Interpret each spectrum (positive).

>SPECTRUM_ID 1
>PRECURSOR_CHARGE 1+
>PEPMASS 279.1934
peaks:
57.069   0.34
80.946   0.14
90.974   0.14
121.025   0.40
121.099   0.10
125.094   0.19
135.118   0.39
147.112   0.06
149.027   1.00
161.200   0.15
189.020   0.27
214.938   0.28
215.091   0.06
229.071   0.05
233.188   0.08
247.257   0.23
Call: Tentative composition C15H28NaO3+. This ion alone may not settle the call. Much of the strong signal is not assigned to this ion. Elutes at 15.6 min.

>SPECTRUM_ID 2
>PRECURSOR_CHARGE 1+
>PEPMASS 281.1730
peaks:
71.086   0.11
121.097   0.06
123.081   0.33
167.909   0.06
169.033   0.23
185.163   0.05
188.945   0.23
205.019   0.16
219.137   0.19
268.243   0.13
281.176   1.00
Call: No confident match or formula. Elutes at 15.6 min.

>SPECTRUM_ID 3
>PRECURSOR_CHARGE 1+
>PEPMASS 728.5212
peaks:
62.979   0.13
71.086   0.05 C5H11+
72.080   0.09 C4H10N+
86.097   0.28 C5H12N+
119.081   0.04
146.982   0.69 C2H5NaO4P+
184.075   0.14
523.471   0.28
527.727   0.05
545.455   0.48 C33H62NaO4+
546.448   0.05 C32H61NNaO4+
669.447   1.00 C35H67NaO8P+
670.442   0.05 C34H66NNaO8P+
690.885   0.15
728.522   0.97 C38H76NNaO8P+ (precursor)
Call: Likely formula C38H76NO8P ([M+Na]+, ion C38H76NNaO8P+). Likely class: Glycerophospholipids. (p = 0.73). Elutes at 15.7 min.

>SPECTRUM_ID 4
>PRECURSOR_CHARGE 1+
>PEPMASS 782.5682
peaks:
86.094   0.07
146.982   0.15 C2H5NaO4P+
184.074   1.00
577.515   0.05
599.497   0.12
722.477   0.04
723.493   0.25 C39H73NaO8P+
782.566   0.35 C42H82NNaO8P+ (precursor)
Call: Tentative composition C42H82NNaO8P+. (p = 0.64). Elutes at 15.7 min.

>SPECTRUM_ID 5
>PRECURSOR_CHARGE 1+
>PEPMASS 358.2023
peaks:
80.048   0.08
91.054   1.00 C7H7+
109.100   0.31
149.022   0.44
190.015   0.14
205.089   0.17
225.040   0.09
326.185   0.09
Call: Tentative composition C21H28NO4+. A better scan would help confirm this. (p = 0.72). Elutes at 15.7 min.

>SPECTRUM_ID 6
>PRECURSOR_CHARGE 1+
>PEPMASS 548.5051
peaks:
57.069   0.05
85.101   0.07 C6H13+
91.055   0.11
103.073   0.04
107.050   0.56 C7H7O+
149.060   1.00 C9H9O2+
163.111   0.08
167.072   0.50
184.054   0.05
184.071   0.06
205.122   0.10
335.132   0.06
419.355   0.07
485.060   0.06
499.011   0.05
Call: Likely Irganox 1076, CCCCCCCCCCCCCCCCCCOC(=O)CCc1cc(C(C)(C)C)c(O)c(C(C)(C)C)c1 or a close isomer (C35H62O3, [M+NH4]+). Likely class: Fatty Acyls. A better scan would help confirm this. (p = 0.77). Elutes at 15.7 min.
Chance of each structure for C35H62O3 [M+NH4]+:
- Irganox 1076, CCCCCCCCCCCCCCCCCCOC(=O)CCc1cc(C(C)(C)C)c(O)c(C(C)(C)C)c1: 77%
- other: 23%

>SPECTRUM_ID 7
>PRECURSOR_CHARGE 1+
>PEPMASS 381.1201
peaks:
57.068   0.07
65.039   0.14 C5H5+
71.084   0.06
81.035   0.07
81.066   0.05
91.055   1.00 C7H7+
95.085   0.22 C7H11+
104.106   0.04
109.103   0.12
139.008   0.06
151.146   0.09
156.057   0.05
177.041   0.12 C7H13OS2+
184.069   0.10
192.955   0.06
210.968   0.08
213.042   0.04
224.055   0.05
261.044   0.13
287.091   0.05
325.053   0.06
333.048   0.05
Call: Tentative composition C19H25O4S2+. (p = 0.58). Elutes at 15.7 min.
Chance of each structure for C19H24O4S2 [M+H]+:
- 5,5-bis(benzylsulfanyl)pentane-1,2,3,4-tetrol, OCC(O)C(O)C(O)C(SCc1ccccc1)SCc1ccccc1: 39%
- other: 61%

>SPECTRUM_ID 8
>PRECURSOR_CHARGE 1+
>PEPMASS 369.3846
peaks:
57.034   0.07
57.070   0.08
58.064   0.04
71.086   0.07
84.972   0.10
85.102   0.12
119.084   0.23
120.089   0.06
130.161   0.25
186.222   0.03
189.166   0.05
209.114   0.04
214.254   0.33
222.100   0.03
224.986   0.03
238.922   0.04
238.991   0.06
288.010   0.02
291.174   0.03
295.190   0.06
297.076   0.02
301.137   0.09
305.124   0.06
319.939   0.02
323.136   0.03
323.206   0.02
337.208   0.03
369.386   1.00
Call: Tentative composition C23H49N2O+. Elutes at 15.8 min.

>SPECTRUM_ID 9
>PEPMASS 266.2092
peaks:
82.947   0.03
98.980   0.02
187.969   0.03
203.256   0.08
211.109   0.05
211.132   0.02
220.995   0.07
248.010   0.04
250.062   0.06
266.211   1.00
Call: Tentative composition C14H29NNaO2+. This ion alone may not settle the call. Elutes at 15.8 min.

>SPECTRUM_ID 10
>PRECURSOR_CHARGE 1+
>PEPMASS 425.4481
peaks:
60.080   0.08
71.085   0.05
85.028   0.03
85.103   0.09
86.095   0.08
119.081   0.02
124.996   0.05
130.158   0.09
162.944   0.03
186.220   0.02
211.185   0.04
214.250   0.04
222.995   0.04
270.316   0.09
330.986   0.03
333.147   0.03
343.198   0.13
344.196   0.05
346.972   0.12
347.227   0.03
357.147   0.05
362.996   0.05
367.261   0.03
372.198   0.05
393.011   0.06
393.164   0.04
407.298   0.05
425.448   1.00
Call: No confident match or formula. Elutes at 15.8 min.

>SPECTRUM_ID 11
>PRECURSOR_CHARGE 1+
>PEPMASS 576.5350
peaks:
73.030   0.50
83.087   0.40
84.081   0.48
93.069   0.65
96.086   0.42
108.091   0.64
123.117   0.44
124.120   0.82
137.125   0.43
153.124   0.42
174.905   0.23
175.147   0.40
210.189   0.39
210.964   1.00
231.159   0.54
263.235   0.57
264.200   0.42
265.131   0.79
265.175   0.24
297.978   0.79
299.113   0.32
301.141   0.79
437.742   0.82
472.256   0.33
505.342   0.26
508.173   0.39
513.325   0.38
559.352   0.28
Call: No confident match or formula. Elutes at 15.8 min.

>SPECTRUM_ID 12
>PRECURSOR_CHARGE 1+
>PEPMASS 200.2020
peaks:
55.053   0.04
57.070   0.14 C4H9+
67.055   0.02 C5H7+
69.071   0.02 C5H9+
71.085   0.03 C5H11+
72.081   0.01 C4H10N+
73.039   0.02
74.060   0.06 C3H8NO+
81.072   0.03
84.080   0.03 C5H10N+
85.103   0.03
88.075   0.21 C4H10NO+
100.076   0.02 C5H10NO+
102.093   0.10
108.967   0.02
136.929   0.01
140.142   0.03
200.201   1.00 C12H26NO+ (precursor)
Call: Likely Dodecanamide, CCCCCCCCCCCC(N)=O or a close isomer (C12H25NO, [M+H]+). Likely class: Fatty Acyls. (p = 0.74). Elutes at 15.9 min.
Chance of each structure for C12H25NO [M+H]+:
- Dodecanamide, CCCCCCCCCCCC(N)=O: 74%
- other: 26%

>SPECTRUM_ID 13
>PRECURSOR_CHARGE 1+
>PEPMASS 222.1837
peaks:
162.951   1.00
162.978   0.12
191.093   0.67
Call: Composition C12H25NNaO+; not identified further. This ion alone may not settle the call. Much of the strong signal is not assigned to this ion. Elutes at 15.9 min.

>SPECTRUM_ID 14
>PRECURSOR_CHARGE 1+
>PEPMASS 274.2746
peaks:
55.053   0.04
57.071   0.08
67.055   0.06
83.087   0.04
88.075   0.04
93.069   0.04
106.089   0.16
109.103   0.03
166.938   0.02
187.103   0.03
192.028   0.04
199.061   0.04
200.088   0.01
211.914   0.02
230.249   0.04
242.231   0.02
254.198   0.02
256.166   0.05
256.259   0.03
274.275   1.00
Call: Tentative composition C16H36NO2+. Elutes at 16.0 min.

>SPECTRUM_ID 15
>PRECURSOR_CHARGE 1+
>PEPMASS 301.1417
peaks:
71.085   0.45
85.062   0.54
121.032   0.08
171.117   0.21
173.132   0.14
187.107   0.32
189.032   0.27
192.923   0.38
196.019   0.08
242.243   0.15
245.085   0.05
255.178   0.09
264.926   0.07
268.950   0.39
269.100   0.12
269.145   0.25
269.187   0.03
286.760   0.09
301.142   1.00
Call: Tentative composition C16H22NaO4+. A better scan would help confirm this. Elutes at 16.0 min.

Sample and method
Sample origin: Mus musculus
MS platform: 6545 Q-TOF LC/MS
Study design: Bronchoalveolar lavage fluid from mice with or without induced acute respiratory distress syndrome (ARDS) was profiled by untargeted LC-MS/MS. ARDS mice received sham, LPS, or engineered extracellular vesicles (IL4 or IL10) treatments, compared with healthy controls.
Preparation in this study: BALF extracted with chloroform-methanol-water (1:3:1); Agilent 6545 Q-TOF, Poroshell 120 SB-C18 reversed-phase column, positive ESI mode, MS1 threshold 1E4, MS2 1E3.
Sample metadata: health: healthy; treatment: no ARDS, untreated; extract: chloroform-methanol-water (1:3:1); material: bronchoalveolar lavage fluid; latitude and longitude as deposited: 40.00 N, 83.02 W
Project: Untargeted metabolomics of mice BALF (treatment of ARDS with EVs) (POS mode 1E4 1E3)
Keywords: BALF, Mouse, ARDS, lung inflammation, Extracellular vesicles
